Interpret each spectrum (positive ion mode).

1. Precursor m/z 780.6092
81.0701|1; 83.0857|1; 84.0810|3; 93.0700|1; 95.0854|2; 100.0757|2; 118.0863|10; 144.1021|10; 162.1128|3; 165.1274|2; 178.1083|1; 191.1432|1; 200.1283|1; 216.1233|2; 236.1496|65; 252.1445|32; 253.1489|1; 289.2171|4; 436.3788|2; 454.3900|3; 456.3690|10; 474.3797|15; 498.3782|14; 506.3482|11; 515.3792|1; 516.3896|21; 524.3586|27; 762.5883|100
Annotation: Fragments with one fitting formula: 144.1021 C7H14NO2+, 118.0863 C5H12NO2+. Elutes at 600 s.

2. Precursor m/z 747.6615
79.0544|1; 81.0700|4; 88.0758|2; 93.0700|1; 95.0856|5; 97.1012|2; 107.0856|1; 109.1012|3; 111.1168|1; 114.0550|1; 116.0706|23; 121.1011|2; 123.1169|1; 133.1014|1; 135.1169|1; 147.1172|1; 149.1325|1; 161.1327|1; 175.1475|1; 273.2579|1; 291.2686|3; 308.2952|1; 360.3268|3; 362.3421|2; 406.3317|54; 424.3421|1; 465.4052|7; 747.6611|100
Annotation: Fragments with one fitting formula: 116.0706 C5H10NO2+, 109.1012 C8H13+, 95.0856 C7H11+, 81.0700 C6H9+. Candidate ion formulas, none certain: C46H87N2O5+ (score 0.37, explains 100%). Elutes at 588 s.

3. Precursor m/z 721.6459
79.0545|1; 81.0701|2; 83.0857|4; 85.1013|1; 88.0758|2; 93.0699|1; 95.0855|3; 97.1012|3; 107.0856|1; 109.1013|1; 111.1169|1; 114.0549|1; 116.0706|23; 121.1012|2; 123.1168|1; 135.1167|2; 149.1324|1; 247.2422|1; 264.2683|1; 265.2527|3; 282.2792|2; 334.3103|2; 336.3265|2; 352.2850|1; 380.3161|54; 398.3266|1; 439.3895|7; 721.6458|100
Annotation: Fragments with one fitting formula: 116.0706 C5H10NO2+, 97.1012 C7H13+, 95.0855 C7H11+, 83.0857 C6H11+. Candidate ion formulas, none certain: C44H85N2O5+ (score 0.41, explains 100%). Elutes at 598 s.

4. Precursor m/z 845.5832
81.0700|2; 95.0856|1; 109.1013|1; 220.9920|1; 277.9449|1; 310.8049|1; 407.2217|2; 421.2388|11; 449.2700|3; 465.2283|1; 476.2584|1; 479.2430|5; 493.2582|7; 494.2682|9 = C26H41NO6P+; 507.2781|2; 523.3166|1; 537.3041|4; 549.3403|4; 566.2891|15 = C29H45NO8P+; 567.2968|77 = C29H46NO8P+•; 648.5251|2; 845.5849|100 = C48H82N2O8P+ (precursor)
Annotation: Best ion formula, uncertain: C48H82N2O8P+. Another ion of the same compound would help confirm this. Elutes at 586 s.

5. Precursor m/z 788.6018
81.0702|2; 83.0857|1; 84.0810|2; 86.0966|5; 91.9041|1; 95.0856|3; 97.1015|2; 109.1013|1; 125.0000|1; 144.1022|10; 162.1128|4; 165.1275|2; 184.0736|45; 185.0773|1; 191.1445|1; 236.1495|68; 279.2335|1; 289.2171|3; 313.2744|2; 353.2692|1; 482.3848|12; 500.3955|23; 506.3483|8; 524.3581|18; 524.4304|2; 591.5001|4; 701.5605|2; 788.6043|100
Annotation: Fragments with one fitting formula: 162.1128 C7H16NO3+, 144.1022 C7H14NO2+, 86.0966 C5H12N+. Elutes at 599 s.

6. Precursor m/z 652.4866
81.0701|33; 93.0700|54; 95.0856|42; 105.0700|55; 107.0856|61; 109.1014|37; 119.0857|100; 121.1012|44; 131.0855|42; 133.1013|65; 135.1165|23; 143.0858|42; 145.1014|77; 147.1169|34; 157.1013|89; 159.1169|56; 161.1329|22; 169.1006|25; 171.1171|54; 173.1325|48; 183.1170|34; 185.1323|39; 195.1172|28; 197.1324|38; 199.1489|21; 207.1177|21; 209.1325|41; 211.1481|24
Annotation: Fragments with one fitting formula: 173.1325 C13H17+, 171.1171 C13H15+, 169.1006 C13H13+, 161.1329 C12H17+, 159.1169 C12H15+, 157.1013 C12H13+, 147.1169 C11H15+, 145.1014 C11H13+, 143.0858 C11H11+, 135.1165 C10H15+, 133.1013 C10H13+, 131.0855 C10H11+, 121.1012 C9H13+, 119.0857 C9H11+, 109.1014 C8H13+, 107.0856 C8H11+, 105.0700 C8H9+, 95.0856 C7H11+, 93.0700 C7H9+, 81.0701 C6H9+. Elutes at 591 s.

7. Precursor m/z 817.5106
81.0691|1; 91.9045|1; 95.0845|1; 109.0993|1; 149.0194|1; 184.0737|3; 185.0762|1; 230.9917|2; 249.0029|1; 313.2715|3; 317.2052|1; 335.2539|2; 353.2662|14 = C19H38NaO4+; 451.2113|2; 465.2257|2; 495.2760|1; 523.3229|2; 538.2579|11; 539.2651|30; 579.2808|9 = C25H48NaO11S+; 591.4961|100; 633.5139|1
Annotation: Tentatively the lipid SQDG 32:0 (C41H78O12S, [M+Na]+). This scan alone may not settle the call. Elutes at 590 s.

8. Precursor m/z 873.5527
83.0855|1; 390.1804|2; 435.2175|3; 461.1963|6; 462.2041|4; 463.2131|2; 475.2140|1; 489.2282|1; 507.2435|4; 521.2182|2; 534.2609|1; 535.2341|100 = C32H31N4O4+; 563.2274|2; 567.2603|4; 594.2473|18 = C34H34N4O6+•; 595.2553|80 = C34H35N4O6+; 873.5532|41 = C54H73N4O6+ (precursor)
Annotation: C54H73N4O6+; most likely C54H72N4O6 as [M+H]+. No structure assigned. Elutes at 590 s.
Possible structures for C54H72N4O6 [M+H]+ (probability): CCC1=C(C)c2cc3[nH]c(cc4nc(c5c6[nH]c(cc1n2)c(C)c6C(=O)C5C(=O)OC)C(CCC(=O)OCC=C(C)CCCC(C)CCCC(C)CCCC(C)C)C4C)c(C)c3C=O: 0.30; C=CC1=C(C)C2=NC1=CC1=NC(=CC3=C(C)C4=C(O)C(O)(C(=O)OC)C(=C5NC(=C2)CC5CCC(=O)OCC=C(C)CCCC(C)CCCC(C)CCCC(C)C)C4=N3)C(CC)=C1C: 0.05; not listed: 0.65

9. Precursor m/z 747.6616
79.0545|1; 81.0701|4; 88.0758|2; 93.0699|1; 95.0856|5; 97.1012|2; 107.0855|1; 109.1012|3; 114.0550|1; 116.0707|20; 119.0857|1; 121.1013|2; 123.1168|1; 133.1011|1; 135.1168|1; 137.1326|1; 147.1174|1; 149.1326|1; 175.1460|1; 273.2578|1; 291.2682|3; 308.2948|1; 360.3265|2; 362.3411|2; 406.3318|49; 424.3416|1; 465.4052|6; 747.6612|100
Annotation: Fragments with one fitting formula: 116.0707 C5H10NO2+, 109.1012 C8H13+, 95.0856 C7H11+, 81.0701 C6H9+. Candidate ion formulas, none certain: C46H87N2O5+ (score 0.37, explains 100%). Elutes at 594 s.

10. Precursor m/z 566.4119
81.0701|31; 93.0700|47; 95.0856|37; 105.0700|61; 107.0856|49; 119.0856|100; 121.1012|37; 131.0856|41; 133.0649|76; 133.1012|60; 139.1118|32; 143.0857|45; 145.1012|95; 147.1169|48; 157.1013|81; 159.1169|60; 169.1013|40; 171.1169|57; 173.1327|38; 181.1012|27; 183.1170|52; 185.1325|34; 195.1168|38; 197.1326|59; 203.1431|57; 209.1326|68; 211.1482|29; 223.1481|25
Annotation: Fragments with one fitting formula: 173.1327 C13H17+, 171.1169 C13H15+, 169.1013 C13H13+, 159.1169 C12H15+, 157.1013 C12H13+, 147.1169 C11H15+, 145.1012 C11H13+, 143.0857 C11H11+, 139.1118 C9H15O+, 133.1012 C10H13+, 131.0856 C10H11+, 121.1012 C9H13+, 119.0856 C9H11+, 107.0856 C8H11+, 105.0700 C8H9+, 95.0856 C7H11+, 93.0700 C7H9+, 81.0701 C6H9+. Candidate ion formulas, none certain: C36H57NO2P+ (score 0.08, explains 100%). Elutes at 588 s.

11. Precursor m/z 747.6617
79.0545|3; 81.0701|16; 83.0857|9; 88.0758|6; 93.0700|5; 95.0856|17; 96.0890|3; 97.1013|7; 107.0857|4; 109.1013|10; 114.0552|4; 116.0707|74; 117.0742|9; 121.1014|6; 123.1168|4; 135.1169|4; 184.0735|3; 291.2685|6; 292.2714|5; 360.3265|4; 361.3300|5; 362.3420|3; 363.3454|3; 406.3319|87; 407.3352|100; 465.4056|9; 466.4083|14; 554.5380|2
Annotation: Fragments with one fitting formula: 121.1014 C9H13+, 116.0707 C5H10NO2+, 109.1013 C8H13+, 97.1013 C7H13+, 95.0856 C7H11+, 88.0758 C4H10NO+, 83.0857 C6H11+, 81.0701 C6H9+. Elutes at 600 s.

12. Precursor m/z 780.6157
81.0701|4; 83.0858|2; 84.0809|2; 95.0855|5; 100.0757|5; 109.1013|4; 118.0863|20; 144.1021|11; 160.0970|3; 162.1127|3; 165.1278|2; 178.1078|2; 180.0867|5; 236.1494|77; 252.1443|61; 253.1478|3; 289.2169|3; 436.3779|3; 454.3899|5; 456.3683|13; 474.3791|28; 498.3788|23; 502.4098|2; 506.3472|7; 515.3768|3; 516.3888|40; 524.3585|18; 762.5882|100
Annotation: Fragments with one fitting formula: 144.1021 C7H14NO2+, 118.0863 C5H12NO2+, 95.0855 C7H11+. Elutes at 594 s.

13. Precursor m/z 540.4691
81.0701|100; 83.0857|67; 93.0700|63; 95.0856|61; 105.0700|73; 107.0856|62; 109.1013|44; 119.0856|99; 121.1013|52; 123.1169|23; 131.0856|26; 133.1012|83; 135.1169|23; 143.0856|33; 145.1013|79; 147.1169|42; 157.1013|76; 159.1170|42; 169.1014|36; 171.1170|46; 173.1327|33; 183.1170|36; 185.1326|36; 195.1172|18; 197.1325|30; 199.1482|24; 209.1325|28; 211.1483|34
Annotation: Fragments with one fitting formula: 173.1327 C13H17+, 171.1170 C13H15+, 169.1014 C13H13+, 159.1170 C12H15+, 157.1013 C12H13+, 147.1169 C11H15+, 145.1013 C11H13+, 143.0856 C11H11+, 135.1169 C10H15+, 133.1012 C10H13+, 131.0856 C10H11+, 123.1169 C9H15+, 121.1013 C9H13+, 119.0856 C9H11+, 109.1013 C8H13+, 107.0856 C8H11+, 105.0700 C8H9+, 95.0856 C7H11+, 93.0700 C7H9+, 83.0857 C6H11+, 81.0701 C6H9+. Elutes at 591 s.

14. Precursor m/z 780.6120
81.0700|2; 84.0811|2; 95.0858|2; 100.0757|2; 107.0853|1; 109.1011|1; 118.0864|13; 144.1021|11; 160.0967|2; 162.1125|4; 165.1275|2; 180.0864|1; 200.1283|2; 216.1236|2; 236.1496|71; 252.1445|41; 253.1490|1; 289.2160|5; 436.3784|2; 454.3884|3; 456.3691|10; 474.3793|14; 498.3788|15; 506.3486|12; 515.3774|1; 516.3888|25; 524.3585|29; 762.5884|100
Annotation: Fragments with one fitting formula: 144.1021 C7H14NO2+, 118.0864 C5H12NO2+. Elutes at 600 s.

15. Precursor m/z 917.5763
91.9053|3; 457.2051|3; 472.2249|3; 489.2280|4; 492.2312|3; 500.2193|11 = C29H30N3O5+; 501.1924|4; 503.2043|3; 515.2494|3; 518.2314|3; 530.2309|9; 533.2585|11 = C35H35NO4+•; 545.2516|3; 547.2310|7; 561.2513|8 = C34H33N4O4+; 573.3329|3; 578.2507|3; 579.2648|13 = C36H37NO6+•; 589.2451|21 = C35H33N4O5+; 606.2505|6 = C37H36NO7+; 607.2548|8 = C35H35N4O6+; 621.2712|100 = C36H37N4O6+; 623.2542|4; 638.2783|13; 639.2827|41 = C36H39N4O7+; 885.5371|2; 899.5698|16 = C56H75N4O6+ (loss of H2O); 917.5758|15 = C56H77N4O7+ (precursor)
Annotation: Best ion formula, uncertain: C56H77N4O7+. Elutes at 601 s.

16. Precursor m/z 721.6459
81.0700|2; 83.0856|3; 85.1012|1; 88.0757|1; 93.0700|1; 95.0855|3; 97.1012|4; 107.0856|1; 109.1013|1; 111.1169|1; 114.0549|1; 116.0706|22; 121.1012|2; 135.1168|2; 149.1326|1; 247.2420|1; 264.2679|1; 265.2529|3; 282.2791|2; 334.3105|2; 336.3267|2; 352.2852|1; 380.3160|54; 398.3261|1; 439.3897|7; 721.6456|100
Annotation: Fragments with one fitting formula: 116.0706 C5H10NO2+, 97.1012 C7H13+, 83.0856 C6H11+. Candidate ion formulas, none certain: C44H85N2O5+ (score 0.41, explains 100%). Elutes at 593 s.

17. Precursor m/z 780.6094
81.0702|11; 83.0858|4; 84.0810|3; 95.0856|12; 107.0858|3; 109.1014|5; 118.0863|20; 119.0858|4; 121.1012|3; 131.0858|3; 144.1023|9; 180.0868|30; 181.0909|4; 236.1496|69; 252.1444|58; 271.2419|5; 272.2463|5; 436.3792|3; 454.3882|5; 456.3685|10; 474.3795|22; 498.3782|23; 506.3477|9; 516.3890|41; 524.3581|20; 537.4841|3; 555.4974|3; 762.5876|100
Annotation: Fragments with one fitting formula: 144.1023 C7H14NO2+, 118.0863 C5H12NO2+, 95.0856 C7H11+, 81.0702 C6H9+. Elutes at 595 s.

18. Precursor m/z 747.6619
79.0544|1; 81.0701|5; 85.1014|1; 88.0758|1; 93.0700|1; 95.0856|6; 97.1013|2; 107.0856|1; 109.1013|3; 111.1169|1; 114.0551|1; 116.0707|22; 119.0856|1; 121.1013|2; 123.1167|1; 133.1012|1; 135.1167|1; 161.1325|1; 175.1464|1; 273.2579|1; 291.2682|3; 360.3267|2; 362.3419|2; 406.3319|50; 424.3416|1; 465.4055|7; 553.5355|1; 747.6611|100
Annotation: Fragments with one fitting formula: 116.0707 C5H10NO2+, 109.1013 C8H13+, 95.0856 C7H11+, 81.0701 C6H9+. Candidate ion formulas, none certain: C46H87N2O5+ (score 0.39, explains 100%). Elutes at 600 s.

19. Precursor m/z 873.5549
83.0856|1; 91.9023|1; 435.2177|2; 461.1947|6; 462.2048|4; 463.2125|3; 475.2135|1; 479.2461|1; 494.2300|1; 506.2346|1; 507.2429|4; 521.2230|2; 533.2594|1; 534.2556|2; 535.2341|100 = C32H31N4O4+; 563.2316|2; 567.2601|4; 593.2729|2; 594.2477|19 = C34H34N4O6+•; 595.2553|79 = C34H35N4O6+; 873.5527|45 = C54H73N4O6+ (precursor)
Annotation: C54H73N4O6+; most likely C54H72N4O6 as [M+H]+. No structure assigned. Elutes at 585 s.
Possible structures for C54H72N4O6 [M+H]+ (probability): CCC1=C(C)c2cc3[nH]c(cc4nc(c5c6[nH]c(cc1n2)c(C)c6C(=O)C5C(=O)OC)C(CCC(=O)OCC=C(C)CCCC(C)CCCC(C)CCCC(C)C)C4C)c(C)c3C=O: 0.30; C=CC1=C(C)C2=NC1=CC1=NC(=CC3=C(C)C4=C(O)C(O)(C(=O)OC)C(=C5NC(=C2)CC5CCC(=O)OCC=C(C)CCCC(C)CCCC(C)CCCC(C)C)C4=N3)C(CC)=C1C: 0.05; not listed: 0.65

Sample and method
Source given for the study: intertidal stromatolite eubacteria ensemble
Instrument: Q Exactive
Preparation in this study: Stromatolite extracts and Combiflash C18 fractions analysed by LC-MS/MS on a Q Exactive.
Flag: 7
Material: stromatolite
Setting: intertidal pool
Project: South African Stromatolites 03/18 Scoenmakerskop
